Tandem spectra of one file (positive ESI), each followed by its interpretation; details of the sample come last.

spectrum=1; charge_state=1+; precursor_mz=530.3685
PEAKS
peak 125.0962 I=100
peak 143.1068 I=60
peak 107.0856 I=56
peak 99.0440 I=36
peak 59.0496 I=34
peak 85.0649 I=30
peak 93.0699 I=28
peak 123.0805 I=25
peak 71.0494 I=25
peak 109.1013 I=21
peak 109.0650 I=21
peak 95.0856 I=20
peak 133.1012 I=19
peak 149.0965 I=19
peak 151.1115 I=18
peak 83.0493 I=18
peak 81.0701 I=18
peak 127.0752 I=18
Likely formula C28H48O8 ([M+NH4]+, ion C28H52NO8+). (p = 0.77). tR 3.4 min.
Peak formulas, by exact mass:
151.1115 = C10H15O+
149.0965 = C10H13O+
143.1068 = C8H15O2+
133.1012 = C10H13+
127.0752 = C7H11O2+
125.0962 = C8H13O+
123.0805 = C8H11O+
109.1013 = C8H13+
109.0650 = C7H9O+
107.0856 = C8H11+
99.0440 = C5H7O2+
95.0856 = C7H11+
93.0699 = C7H9+
85.0649 = C5H9O+
83.0493 = C5H7O+
81.0701 = C6H9+
71.0494 = C4H7O+
59.0496 = C3H7O+

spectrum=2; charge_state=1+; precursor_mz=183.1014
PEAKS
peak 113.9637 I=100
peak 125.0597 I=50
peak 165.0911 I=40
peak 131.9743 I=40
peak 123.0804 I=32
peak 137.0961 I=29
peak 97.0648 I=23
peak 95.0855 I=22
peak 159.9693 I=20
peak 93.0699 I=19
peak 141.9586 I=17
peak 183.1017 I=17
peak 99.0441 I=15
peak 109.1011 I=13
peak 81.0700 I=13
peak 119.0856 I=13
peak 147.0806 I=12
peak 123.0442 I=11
Likely formula C10H14O3 ([M+H]+, ion C10H15O3+). (p = 0.79). tR 3.5 min.
Peak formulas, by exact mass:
183.1017 = precursor
165.0911 = C10H13O2+
147.0806 = C10H11O+
137.0961 = C9H13O+
125.0597 = C7H9O2+
123.0804 = C8H11O+
123.0442 = C7H7O2+
119.0856 = C9H11+
109.1011 = C8H13+
99.0441 = C5H7O2+
97.0648 = C6H9O+
95.0855 = C7H11+
93.0699 = C7H9+
81.0700 = C6H9+

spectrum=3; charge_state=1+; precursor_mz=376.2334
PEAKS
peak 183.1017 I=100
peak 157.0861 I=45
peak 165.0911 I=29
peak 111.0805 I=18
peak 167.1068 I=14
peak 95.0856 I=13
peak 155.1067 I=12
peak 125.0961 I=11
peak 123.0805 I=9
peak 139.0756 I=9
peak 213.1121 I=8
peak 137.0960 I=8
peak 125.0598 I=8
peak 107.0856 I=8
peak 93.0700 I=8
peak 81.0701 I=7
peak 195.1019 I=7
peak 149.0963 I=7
Ion formula probably C18H34NO7+. This scan alone may not settle the call. (p = 0.63). tR 3.5 min.
Peak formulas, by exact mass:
213.1121 = C11H17O4+
195.1019 = C11H15O3+
183.1017 = C10H15O3+
167.1068 = C10H15O2+
165.0911 = C10H13O2+
157.0861 = C8H13O3+
155.1067 = C9H15O2+
149.0963 = C10H13O+
139.0756 = C8H11O2+
137.0960 = C9H13O+
125.0961 = C8H13O+
125.0598 = C7H9O2+
123.0805 = C8H11O+
111.0805 = C7H11O+
107.0856 = C8H11+
95.0856 = C7H11+
93.0700 = C7H9+
81.0701 = C6H9+

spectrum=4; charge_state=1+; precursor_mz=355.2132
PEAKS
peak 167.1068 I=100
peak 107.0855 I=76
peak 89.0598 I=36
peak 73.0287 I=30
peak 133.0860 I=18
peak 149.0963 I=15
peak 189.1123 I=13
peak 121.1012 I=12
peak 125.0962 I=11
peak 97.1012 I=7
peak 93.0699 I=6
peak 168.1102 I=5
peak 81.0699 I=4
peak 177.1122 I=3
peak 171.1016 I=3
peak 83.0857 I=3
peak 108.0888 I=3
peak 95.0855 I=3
Ion formula probably C19H31O6+. (p = 0.64). tR 3.5 min.
Peak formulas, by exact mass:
189.1123 = C9H17O4+
167.1068 = C10H15O2+
149.0963 = C10H13O+
133.0860 = C6H13O3+
125.0962 = C8H13O+
121.1012 = C9H13+
107.0855 = C8H11+
97.1012 = C7H13+
93.0699 = C7H9+
89.0598 = C4H9O2+
73.0287 = C3H5O2+

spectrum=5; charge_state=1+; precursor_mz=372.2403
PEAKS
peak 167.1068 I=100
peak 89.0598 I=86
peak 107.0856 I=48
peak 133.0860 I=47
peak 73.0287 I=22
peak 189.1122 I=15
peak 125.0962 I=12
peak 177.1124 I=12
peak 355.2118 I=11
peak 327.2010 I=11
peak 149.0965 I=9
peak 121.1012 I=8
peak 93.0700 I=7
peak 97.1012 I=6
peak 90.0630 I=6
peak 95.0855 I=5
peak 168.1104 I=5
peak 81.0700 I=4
Likely formula C19H30O6 ([M+NH4]+, ion C19H34NO6+). This scan alone may not settle the call. (p = 0.80). tR 3.5 min.
Peak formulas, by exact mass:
355.2118 = C19H31O6+
189.1122 = C9H17O4+
177.1124 = C8H17O4+
167.1068 = C10H15O2+
149.0965 = C10H13O+
133.0860 = C6H13O3+
125.0962 = C8H13O+
121.1012 = C9H13+
107.0856 = C8H11+
97.1012 = C7H13+
95.0855 = C7H11+
93.0700 = C7H9+
89.0598 = C4H9O2+
81.0700 = C6H9+
73.0287 = C3H5O2+

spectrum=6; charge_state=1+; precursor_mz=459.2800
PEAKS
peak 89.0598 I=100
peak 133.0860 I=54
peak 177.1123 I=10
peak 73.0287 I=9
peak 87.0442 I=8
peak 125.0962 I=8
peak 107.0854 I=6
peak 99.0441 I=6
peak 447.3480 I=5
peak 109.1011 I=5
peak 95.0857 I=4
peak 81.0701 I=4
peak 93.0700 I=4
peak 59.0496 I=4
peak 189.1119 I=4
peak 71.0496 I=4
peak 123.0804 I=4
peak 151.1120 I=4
Tentatively decaethylene glycol, OCCOCCOCCOCCOCCOCCOCCOCCOCCOCCO (C20H42O11, [M+H]+). Class: Organooxygen compounds. (p = 0.63). tR 3.5 min.
Ranked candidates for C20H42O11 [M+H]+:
decaethylene glycol, OCCOCCOCCOCCOCCOCCOCCOCCOCCOCCO (0.63)
something else (0.37)
Peak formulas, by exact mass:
177.1123 = C8H17O4+
133.0860 = C6H13O3+
125.0962 = C8H13O+
109.1011 = C8H13+
107.0854 = C8H11+
99.0441 = C5H7O2+
95.0857 = C7H11+
89.0598 = C4H9O2+
87.0442 = C4H7O2+
73.0287 = C3H5O2+

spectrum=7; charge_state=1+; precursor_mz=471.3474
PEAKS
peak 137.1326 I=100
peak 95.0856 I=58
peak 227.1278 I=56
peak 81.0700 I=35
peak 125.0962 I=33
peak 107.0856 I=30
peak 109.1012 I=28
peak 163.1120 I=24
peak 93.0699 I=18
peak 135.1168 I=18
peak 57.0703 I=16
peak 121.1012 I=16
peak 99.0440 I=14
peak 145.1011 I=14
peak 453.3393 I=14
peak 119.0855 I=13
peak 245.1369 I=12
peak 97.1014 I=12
The ion is C30H47O4+. Class: Prenol lipids. This scan alone may not settle the call. (p = 0.93). tR 3.5 min.
Peak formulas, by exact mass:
227.1278 = C12H19O4+
163.1120 = C11H15O+
145.1011 = C11H13+
137.1326 = C10H17+
135.1168 = C10H15+
125.0962 = C8H13O+
121.1012 = C9H13+
119.0855 = C9H11+
109.1012 = C8H13+
107.0856 = C8H11+
99.0440 = C5H7O2+
97.1014 = C7H13+
95.0856 = C7H11+
93.0699 = C7H9+
81.0700 = C6H9+
57.0703 = C4H9+

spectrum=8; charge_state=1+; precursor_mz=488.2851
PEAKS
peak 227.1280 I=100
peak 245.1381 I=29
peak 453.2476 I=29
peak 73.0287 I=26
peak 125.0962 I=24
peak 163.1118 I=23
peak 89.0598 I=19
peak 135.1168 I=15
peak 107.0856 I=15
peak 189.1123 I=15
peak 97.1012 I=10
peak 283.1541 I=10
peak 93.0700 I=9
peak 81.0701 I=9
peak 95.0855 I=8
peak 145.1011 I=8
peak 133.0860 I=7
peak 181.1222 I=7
Neutral losses: H2O + NH3 to 453.2476. Ranked ion formulas (unconfirmed): C24H42NO9+ 0.70. Top candidate: [M+NH4]+ of C24H38O9. If C24H42NO9+: assigned ions: 453.2476 C24H37O8+, 283.1541 C15H23O5+, 245.1381 C12H21O5+, 227.1280 C12H19O4+, 189.1123 C9H17O4+, 181.1222 C11H17O2+, 163.1118 C11H15O+, 145.1011 C11H13+, 135.1168 C10H15+, 133.0860 C6H13O3+, 125.0962 C8H13O+, 107.0856 C8H11+, 97.1012 C7H13+, 95.0855 C7H11+, 93.0700 C7H9+, 89.0598 C4H9O2+, 81.0701 C6H9+, 73.0287 C3H5O2+. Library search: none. tR 3.5 min.

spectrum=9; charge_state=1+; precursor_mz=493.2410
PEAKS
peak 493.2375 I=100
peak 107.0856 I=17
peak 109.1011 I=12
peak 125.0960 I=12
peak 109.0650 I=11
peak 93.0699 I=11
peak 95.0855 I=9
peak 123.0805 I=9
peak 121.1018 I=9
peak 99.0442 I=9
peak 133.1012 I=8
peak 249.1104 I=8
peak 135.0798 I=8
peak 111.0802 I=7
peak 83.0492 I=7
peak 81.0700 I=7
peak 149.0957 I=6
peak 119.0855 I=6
Likely formula C24H38O9 ([M+Na]+, ion C24H38NaO9+). This scan alone may not settle the call. (p = 0.73). tR 3.5 min.
Peak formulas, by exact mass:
493.2375 = precursor
249.1104 = C12H18NaO4+
149.0957 = C10H13O+
135.0798 = C9H11O+
133.1012 = C10H13+
125.0960 = C8H13O+
123.0805 = C8H11O+
121.1018 = C9H13+
119.0855 = C9H11+
111.0802 = C7H11O+
109.1011 = C8H13+
109.0650 = C7H9O+
107.0856 = C8H11+
99.0442 = C5H7O2+
95.0855 = C7H11+
93.0699 = C7H9+
83.0492 = C5H7O+
81.0700 = C6H9+

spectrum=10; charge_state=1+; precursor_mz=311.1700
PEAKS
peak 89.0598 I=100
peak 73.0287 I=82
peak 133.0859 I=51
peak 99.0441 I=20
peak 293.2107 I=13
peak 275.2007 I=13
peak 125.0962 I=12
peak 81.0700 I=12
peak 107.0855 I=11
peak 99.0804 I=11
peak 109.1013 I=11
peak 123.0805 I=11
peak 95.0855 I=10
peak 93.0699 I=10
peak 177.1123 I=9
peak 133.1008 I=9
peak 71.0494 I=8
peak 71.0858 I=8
Likely formula C13H26O8 ([M+H]+, ion C13H27O8+). This scan alone may not settle the call. (p = 0.73). tR 3.5 min.
Ranked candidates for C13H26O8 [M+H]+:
O=COCCOCCOCCOCCOCCOCCO (0.35)
O=C(O)CCOCCOCCOCCOCCOCCO (0.03)
something else (0.62)
Peak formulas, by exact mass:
177.1123 = C8H17O4+
133.1008 = C10H13+
133.0859 = C6H13O3+
125.0962 = C8H13O+
123.0805 = C8H11O+
109.1013 = C8H13+
107.0855 = C8H11+
99.0804 = C6H11O+
99.0441 = C5H7O2+
95.0855 = C7H11+
93.0699 = C7H9+
89.0598 = C4H9O2+
81.0700 = C6H9+
73.0287 = C3H5O2+
71.0858 = C5H11+
71.0494 = C4H7O+

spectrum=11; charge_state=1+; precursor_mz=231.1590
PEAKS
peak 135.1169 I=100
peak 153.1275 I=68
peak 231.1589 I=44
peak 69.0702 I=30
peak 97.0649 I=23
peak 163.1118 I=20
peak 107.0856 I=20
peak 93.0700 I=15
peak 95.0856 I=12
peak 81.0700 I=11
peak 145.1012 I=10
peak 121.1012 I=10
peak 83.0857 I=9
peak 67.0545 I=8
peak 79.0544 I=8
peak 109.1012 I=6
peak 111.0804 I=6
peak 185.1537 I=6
Tentatively 11-methoxy-11-oxoundecanoic acid, COC(=O)CCCCCCCCCC(=O)O or a related isomer (C12H22O4, [M+H]+). (p = 0.51). tR 3.5 min.
Ranked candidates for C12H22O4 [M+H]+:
11-methoxy-11-oxoundecanoic acid, COC(=O)CCCCCCCCCC(=O)O (0.22)
Dodecanedioic acid, O=C(O)CCCCCCCCCCC(=O)O (0.13)
something else (0.65)
Peak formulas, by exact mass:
231.1589 = precursor
185.1537 = C11H21O2+
163.1118 = C11H15O+
153.1275 = C10H17O+
145.1012 = C11H13+
135.1169 = C10H15+
121.1012 = C9H13+
111.0804 = C7H11O+
109.1012 = C8H13+
107.0856 = C8H11+
97.0649 = C6H9O+
95.0856 = C7H11+
93.0700 = C7H9+
83.0857 = C6H11+
81.0700 = C6H9+
79.0544 = C6H7+
69.0702 = C5H9+
67.0545 = C5H7+

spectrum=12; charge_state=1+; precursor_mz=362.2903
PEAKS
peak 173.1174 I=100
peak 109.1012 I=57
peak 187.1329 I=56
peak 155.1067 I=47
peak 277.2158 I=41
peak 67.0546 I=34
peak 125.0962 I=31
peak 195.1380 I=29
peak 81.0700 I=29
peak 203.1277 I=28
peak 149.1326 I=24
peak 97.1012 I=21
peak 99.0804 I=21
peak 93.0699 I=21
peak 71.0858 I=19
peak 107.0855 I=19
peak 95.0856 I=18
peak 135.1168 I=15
Likely formula C19H36O5 ([M+NH4]+, ion C19H40NO5+). Class: Fatty Acyls. (p = 0.99). tR 3.5 min.
Peak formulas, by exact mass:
277.2158 = C18H29O2+
203.1277 = C10H19O4+
195.1380 = C12H19O2+
187.1329 = C10H19O3+
173.1174 = C9H17O3+
155.1067 = C9H15O2+
149.1326 = C11H17+
135.1168 = C10H15+
125.0962 = C8H13O+
109.1012 = C8H13+
107.0855 = C8H11+
99.0804 = C6H11O+
97.1012 = C7H13+
95.0856 = C7H11+
93.0699 = C7H9+
81.0700 = C6H9+
71.0858 = C5H11+
67.0546 = C5H7+

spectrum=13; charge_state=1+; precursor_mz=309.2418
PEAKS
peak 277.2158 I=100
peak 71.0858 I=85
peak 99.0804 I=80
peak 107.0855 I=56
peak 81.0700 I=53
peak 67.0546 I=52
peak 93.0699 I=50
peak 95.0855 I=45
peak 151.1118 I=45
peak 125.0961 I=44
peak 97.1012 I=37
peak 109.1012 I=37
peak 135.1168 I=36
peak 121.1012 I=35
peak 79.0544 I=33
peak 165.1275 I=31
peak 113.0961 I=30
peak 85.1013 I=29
A weak lead: FA 18:3;O methyl ester, C19H32O3, [M+H]+. (p = 0.62). tR 3.5 min.
Peak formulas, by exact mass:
277.2158 = C18H29O2+
165.1275 = C11H17O+
151.1118 = C10H15O+
135.1168 = C10H15+
125.0961 = C8H13O+
121.1012 = C9H13+
113.0961 = C7H13O+
109.1012 = C8H13+
107.0855 = C8H11+
99.0804 = C6H11O+
97.1012 = C7H13+
95.0855 = C7H11+
93.0699 = C7H9+
85.1013 = C6H13+
81.0700 = C6H9+
79.0544 = C6H7+
71.0858 = C5H11+
67.0546 = C5H7+

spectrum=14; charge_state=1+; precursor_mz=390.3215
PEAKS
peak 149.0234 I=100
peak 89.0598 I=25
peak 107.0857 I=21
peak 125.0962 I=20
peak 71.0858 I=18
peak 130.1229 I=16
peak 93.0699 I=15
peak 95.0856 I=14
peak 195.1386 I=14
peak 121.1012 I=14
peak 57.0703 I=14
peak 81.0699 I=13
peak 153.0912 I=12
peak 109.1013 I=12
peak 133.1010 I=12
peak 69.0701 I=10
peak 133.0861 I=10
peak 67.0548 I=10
Likely formula C21H40O5 ([M+NH4]+, ion C21H44NO5+). (p = 0.76). tR 3.6 min.
Peak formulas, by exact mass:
195.1386 = C12H19O2+
153.0912 = C9H13O2+
133.1010 = C10H13+
125.0962 = C8H13O+
121.1012 = C9H13+
109.1013 = C8H13+
107.0857 = C8H11+
95.0856 = C7H11+
93.0699 = C7H9+
81.0699 = C6H9+
71.0858 = C5H11+
69.0701 = C5H9+
67.0548 = C5H7+
57.0703 = C4H9+

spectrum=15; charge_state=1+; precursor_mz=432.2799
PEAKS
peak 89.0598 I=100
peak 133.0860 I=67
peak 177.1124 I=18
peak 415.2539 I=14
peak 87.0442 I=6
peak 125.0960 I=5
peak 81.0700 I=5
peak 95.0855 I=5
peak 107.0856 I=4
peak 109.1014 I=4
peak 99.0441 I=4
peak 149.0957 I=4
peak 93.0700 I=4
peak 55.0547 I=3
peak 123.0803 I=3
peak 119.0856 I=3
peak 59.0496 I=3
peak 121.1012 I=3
Likely Nonaethylene glycol, OCCOCCOCCOCCOCCOCCOCCOCCOCCO (C18H38O10, [M+NH4]+). Class: Organooxygen compounds. (p = 0.84). tR 3.6 min.
Ranked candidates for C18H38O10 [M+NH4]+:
Nonaethylene glycol, OCCOCCOCCOCCOCCOCCOCCOCCOCCO (0.84)
something else (0.16)
Peak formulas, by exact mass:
415.2539 = C18H39O10+
177.1124 = C8H17O4+ from *CCOCCOCCOCCO
133.0860 = C6H13O3+ from *CCOCCOCCO
125.0960 = C8H13O+
109.1014 = C8H13+
107.0856 = C8H11+
95.0855 = C7H11+
89.0598 = C4H9O2+ from *CCOCCO
87.0442 = C4H7O2+
81.0700 = C6H9+

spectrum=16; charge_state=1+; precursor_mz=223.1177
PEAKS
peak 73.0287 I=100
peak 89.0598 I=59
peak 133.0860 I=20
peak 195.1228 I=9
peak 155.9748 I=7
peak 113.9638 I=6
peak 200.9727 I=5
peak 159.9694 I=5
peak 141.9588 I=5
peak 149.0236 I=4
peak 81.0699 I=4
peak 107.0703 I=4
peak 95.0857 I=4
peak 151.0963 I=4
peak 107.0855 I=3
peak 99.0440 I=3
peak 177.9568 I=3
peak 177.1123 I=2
Tentatively 2-[2-[2-(2-hydroxyethoxy)ethoxy]ethoxy]ethyl formate, O=COCCOCCOCCOCCO or a related isomer (C9H18O6, [M+H]+). Class: Carboxylic acids and derivatives. (p = 0.52). tR 3.6 min.
Ranked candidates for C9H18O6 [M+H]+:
2-[2-[2-(2-hydroxyethoxy)ethoxy]ethoxy]ethyl formate, O=COCCOCCOCCOCCO (0.43)
something else (0.57)
Peak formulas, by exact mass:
195.1228 = C8H19O5+
133.0860 = C6H13O3+
89.0598 = C4H9O2+
73.0287 = C3H5O2+

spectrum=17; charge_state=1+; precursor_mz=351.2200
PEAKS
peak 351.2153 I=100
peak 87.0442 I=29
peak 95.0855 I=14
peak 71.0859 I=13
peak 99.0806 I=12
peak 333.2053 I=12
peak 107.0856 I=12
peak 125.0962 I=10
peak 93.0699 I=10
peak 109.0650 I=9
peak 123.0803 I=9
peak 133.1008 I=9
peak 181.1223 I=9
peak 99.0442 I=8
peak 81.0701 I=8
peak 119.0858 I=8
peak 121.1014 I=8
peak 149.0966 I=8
Ranked ion formulas (unconfirmed): C17H35O5S+ 0.68. Top candidate: [M+H]+ of C17H34O5S. If C17H35O5S+: fragments: 181.1223 C11H17O2+, 149.0966 C10H13O+, 133.1008 C10H13+, 125.0962 C8H13O+, 123.0803 C8H11O+, 121.1014 C9H13+, 119.0858 C9H11+, 109.0650 C7H9O+, 107.0856 C8H11+, 99.0806 C6H11O+, 99.0442 C5H7O2+, 95.0855 C7H11+, 93.0699 C7H9+, 87.0442 C4H7O2+, 81.0701 C6H9+, 71.0859 C5H11+. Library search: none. tR 3.6 min.

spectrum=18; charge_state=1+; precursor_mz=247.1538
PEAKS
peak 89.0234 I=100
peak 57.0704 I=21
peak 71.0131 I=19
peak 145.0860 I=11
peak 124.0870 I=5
Tentatively dibutyl (s)-malate, CCCCOC(=O)CC(O)C(=O)OCCCC (C12H22O5, [M+H]+). Class: Hydroxy acids and derivatives. (p = 0.67). tR 3.6 min.
Ranked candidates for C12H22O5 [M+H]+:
dibutyl (s)-malate, CCCCOC(=O)CC(O)C(=O)OCCCC (0.67)
something else (0.33)
Peak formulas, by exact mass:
145.0860 = C7H13O3+
89.0234 = C3H5O3+
71.0131 = C3H3O2+
57.0704 = C4H9+

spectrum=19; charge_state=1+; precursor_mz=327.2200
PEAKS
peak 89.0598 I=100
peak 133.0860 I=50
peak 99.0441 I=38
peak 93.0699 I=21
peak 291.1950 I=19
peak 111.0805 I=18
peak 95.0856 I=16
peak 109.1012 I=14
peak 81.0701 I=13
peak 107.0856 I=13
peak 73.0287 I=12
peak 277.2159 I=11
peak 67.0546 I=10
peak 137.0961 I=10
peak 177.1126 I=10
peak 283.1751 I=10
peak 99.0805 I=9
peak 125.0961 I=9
By mass alone: 109.1012 C8H13+, 107.0856 C8H11+, 95.0856 C7H11+, 93.0699 C7H9+, 89.0598 C4H9O2+, 81.0701 C6H9+, 73.0287 C3H5O2+, 67.0546 C5H7+. Commonly read as 89.0598 (polyethylene glycol unit), though other structures fit. No formula scored well. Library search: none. tR 3.6 min.

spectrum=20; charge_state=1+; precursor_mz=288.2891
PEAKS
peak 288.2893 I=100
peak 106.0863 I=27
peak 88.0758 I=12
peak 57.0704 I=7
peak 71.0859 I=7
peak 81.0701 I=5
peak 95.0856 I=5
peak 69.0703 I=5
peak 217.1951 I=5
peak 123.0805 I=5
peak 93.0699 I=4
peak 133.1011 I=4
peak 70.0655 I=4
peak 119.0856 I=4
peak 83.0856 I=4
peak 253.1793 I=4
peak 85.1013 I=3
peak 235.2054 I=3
Ion formula probably C17H38NO2+. (p = 0.86). tR 3.6 min.
Ranked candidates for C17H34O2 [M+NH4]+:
FA 17:0, CCCCCCCCCCCCCCCCC(=O)O (0.30)
Methyl hexadecanoate, CCCCCCCCCCCCCCCC(=O)OC (0.14)
something else (0.56)
Peak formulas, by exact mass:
288.2893 = precursor
106.0863 = C4H12NO2+
95.0856 = C7H11+
93.0699 = C7H9+
88.0758 = C4H10NO+
85.1013 = C6H13+
83.0856 = C6H11+
81.0701 = C6H9+
71.0859 = C5H11+
70.0655 = C4H8N+
69.0703 = C5H9+
57.0704 = C4H9+

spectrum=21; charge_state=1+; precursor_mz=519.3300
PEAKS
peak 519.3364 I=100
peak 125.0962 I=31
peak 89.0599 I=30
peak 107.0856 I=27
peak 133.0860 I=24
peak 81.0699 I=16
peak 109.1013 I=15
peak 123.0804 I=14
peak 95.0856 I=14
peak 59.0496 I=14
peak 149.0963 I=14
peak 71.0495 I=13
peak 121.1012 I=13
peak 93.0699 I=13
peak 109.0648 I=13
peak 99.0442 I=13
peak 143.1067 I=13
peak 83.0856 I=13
Ranked ion formulas (unconfirmed): C30H47O7+ 0.70. Top candidate: [M+H]+ of C30H46O7. If C30H47O7+: assigned ions: 149.0963 C10H13O+, 143.1067 C8H15O2+, 125.0962 C8H13O+, 123.0804 C8H11O+, 121.1012 C9H13+, 109.1013 C8H13+, 109.0648 C7H9O+, 107.0856 C8H11+, 99.0442 C5H7O2+, 95.0856 C7H11+, 93.0699 C7H9+, 83.0856 C6H11+, 81.0699 C6H9+, 71.0495 C4H7O+, 59.0496 C3H7O+. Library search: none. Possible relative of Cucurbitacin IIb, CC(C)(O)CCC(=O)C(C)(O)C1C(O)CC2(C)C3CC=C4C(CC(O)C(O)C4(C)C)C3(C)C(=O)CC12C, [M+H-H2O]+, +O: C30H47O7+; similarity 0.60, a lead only. tR 3.6 min.

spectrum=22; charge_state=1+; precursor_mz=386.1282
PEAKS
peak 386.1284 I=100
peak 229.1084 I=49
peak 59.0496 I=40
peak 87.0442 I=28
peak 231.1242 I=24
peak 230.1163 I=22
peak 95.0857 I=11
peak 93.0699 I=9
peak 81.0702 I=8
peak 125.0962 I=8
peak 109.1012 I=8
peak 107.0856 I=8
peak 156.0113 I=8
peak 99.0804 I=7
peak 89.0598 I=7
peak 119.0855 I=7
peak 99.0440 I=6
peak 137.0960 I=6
Likely formula C18H19N5O3S ([M+H]+, ion C18H20N5O3S+). This scan alone may not settle the call. (p = 0.88). tR 3.6 min.
Ranked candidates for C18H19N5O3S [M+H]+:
Nc1ccc(S(=O)(=O)Nc2nc3ccccc3nc2N2CCOCC2)cc1 (0.33)
something else (0.67)
Peak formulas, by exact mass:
386.1284 = precursor
231.1242 = C12H15N4O+
229.1084 = C12H13N4O+
156.0113 = C6H6NO2S+
137.0960 = C9H13O+
125.0962 = C8H13O+
119.0855 = C9H11+
109.1012 = C8H13+
107.0856 = C8H11+
99.0804 = C6H11O+
99.0440 = C5H7O2+
95.0857 = C7H11+
93.0699 = C7H9+
87.0442 = C4H7O2+
81.0702 = C6H9+
59.0496 = C3H7O+

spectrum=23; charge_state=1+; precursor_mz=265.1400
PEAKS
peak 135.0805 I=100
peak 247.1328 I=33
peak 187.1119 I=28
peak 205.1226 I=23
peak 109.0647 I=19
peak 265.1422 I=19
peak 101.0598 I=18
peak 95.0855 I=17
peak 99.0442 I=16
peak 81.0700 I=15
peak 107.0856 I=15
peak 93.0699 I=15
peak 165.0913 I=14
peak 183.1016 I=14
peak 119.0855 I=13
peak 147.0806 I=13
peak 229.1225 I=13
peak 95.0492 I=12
By mass alone: 107.0856 C8H11+, 101.0598 C5H9O2+, 99.0442 C5H7O2+, 95.0855 C7H11+, 93.0699 C7H9+, 81.0700 C6H9+. No formula scored well. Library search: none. tR 3.6 min.

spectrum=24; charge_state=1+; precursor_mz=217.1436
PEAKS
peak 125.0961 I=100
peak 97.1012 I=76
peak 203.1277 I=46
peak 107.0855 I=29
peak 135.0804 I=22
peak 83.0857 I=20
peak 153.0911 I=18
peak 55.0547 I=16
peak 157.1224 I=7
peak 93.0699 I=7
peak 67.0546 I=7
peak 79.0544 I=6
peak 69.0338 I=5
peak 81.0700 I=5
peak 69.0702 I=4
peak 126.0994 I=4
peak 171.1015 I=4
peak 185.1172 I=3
Likely Dimethyl azelate, COC(=O)CCCCCCCC(=O)OC (C11H20O4, [M+H]+). Class: Fatty Acyls. (p = 0.71). tR 3.6 min.
Ranked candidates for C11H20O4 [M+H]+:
Dimethyl azelate, COC(=O)CCCCCCCC(=O)OC (0.71)
10-Methoxy-10-oxodecanoic acid, COC(=O)CCCCCCCCC(=O)O (0.04)
something else (0.25)
Peak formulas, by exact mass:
203.1277 = C10H19O4+
157.1224 = C9H17O2+ from *CCCCCCCC(=O)OC
153.0911 = C9H13O2+
135.0804 = C9H11O+
125.0961 = C8H13O+
107.0855 = C8H11+
97.1012 = C7H13+
93.0699 = C7H9+
83.0857 = C6H11+
81.0700 = C6H9+
79.0544 = C6H7+
69.0338 = C4H5O+
67.0546 = C5H7+
55.0547 = C4H7+

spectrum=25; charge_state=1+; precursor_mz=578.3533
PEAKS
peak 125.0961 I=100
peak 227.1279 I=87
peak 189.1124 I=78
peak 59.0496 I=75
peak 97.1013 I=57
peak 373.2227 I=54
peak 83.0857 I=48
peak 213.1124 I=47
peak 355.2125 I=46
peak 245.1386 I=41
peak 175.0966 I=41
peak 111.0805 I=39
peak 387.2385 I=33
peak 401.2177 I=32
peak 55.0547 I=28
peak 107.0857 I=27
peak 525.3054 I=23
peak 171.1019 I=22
Ion formula probably C28H52NO11+. tR 3.6 min.
Peak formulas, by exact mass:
525.3054 = C28H45O9+
401.2177 = C20H33O8+
387.2385 = C20H35O7+
373.2227 = C19H33O7+
355.2125 = C19H31O6+
245.1386 = C12H21O5+
227.1279 = C12H19O4+
213.1124 = C11H17O4+
189.1124 = C9H17O4+
175.0966 = C8H15O4+
171.1019 = C9H15O3+
125.0961 = C8H13O+
111.0805 = C7H11O+
107.0857 = C8H11+
97.1013 = C7H13+
83.0857 = C6H11+
59.0496 = C3H7O+
55.0547 = C4H7+

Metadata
Source given for the study: environmental samples
Mass spectrometer: Q Exactive
Preparation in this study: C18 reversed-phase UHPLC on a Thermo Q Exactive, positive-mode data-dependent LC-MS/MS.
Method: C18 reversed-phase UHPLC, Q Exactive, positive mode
Data set: EMP 500 Metabolomics
MassIVE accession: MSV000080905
